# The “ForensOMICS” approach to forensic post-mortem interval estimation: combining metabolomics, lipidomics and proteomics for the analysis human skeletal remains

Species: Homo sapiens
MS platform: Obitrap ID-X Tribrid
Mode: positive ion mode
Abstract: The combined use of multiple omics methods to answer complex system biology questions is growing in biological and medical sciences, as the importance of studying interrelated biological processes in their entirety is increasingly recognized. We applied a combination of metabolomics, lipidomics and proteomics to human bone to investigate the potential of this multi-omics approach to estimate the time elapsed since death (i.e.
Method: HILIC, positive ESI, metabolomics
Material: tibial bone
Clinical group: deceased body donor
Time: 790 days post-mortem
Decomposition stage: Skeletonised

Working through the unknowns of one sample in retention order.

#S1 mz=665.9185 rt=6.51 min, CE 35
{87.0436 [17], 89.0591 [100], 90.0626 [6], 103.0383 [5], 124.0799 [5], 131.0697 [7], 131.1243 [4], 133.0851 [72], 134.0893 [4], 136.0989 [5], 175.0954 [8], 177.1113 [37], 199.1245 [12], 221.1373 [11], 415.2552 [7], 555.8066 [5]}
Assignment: Not annotated. The spectrum may be mixed.

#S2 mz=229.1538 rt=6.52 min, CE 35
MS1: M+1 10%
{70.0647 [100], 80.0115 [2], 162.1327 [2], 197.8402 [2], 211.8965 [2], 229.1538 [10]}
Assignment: Ion formula probably C11H21N2O3+.
Ranked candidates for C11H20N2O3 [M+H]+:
  Pro-ile, CCC(C)C(NC(=O)C1CCCN1)C(=O)O, p=29%
  something else, p=71%
Annotated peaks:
  m/z 229.1538 C11H21N2O3+ precursor
  m/z 70.0647 C4H8N+

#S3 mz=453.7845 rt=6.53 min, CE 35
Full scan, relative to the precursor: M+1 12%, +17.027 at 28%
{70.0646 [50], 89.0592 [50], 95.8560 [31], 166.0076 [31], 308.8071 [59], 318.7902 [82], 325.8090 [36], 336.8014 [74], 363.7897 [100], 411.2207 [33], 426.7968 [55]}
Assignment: Reads as inorganic or metal-containing ion.

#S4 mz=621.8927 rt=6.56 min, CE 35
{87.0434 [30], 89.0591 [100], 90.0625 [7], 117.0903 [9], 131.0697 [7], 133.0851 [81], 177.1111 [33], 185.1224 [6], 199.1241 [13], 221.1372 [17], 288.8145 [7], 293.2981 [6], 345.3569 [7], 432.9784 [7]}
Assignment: No confident match or formula. The spectrum may be mixed.

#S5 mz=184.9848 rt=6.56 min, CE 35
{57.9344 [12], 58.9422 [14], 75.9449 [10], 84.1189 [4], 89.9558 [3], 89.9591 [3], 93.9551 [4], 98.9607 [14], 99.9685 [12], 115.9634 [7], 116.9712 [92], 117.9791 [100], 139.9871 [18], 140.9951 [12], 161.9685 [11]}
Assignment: Reads as inorganic or metal-containing ion.

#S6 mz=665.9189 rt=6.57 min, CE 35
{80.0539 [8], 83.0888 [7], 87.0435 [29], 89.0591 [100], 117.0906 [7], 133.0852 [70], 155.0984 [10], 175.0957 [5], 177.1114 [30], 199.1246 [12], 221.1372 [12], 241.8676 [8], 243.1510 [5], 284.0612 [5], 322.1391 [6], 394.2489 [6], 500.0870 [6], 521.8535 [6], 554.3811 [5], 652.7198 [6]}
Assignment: No confident match or formula. The spectrum may be mixed.

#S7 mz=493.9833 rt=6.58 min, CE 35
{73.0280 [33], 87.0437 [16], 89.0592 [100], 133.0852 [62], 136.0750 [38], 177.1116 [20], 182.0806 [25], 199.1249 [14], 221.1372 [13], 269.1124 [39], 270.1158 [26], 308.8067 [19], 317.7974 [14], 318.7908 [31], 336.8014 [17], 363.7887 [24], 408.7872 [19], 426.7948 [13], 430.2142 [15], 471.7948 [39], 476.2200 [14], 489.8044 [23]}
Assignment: Unassigned. The spectrum may be mixed.

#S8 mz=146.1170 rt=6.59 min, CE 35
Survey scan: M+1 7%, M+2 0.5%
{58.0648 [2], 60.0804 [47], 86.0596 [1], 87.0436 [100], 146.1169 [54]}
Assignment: [M]+ of C7H16NO2; best candidate, uncertain: Deoxycarnitine, C[N+](C)(C)CCCC(=O)O.
Ranked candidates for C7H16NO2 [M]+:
  Deoxycarnitine, C[N+](C)(C)CCCC(=O)O, p=67%
  Acetylcholine, CC(=O)OCC[N+](C)(C)C, p=16%
  something else, p=17%
Annotated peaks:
  m/z 146.1169 C7H16NO2+ precursor
  m/z 87.0436 C4H7O2+ (loss of C3H9N)
  m/z 60.0804 C3H10N+ (loss of C4H6O2)
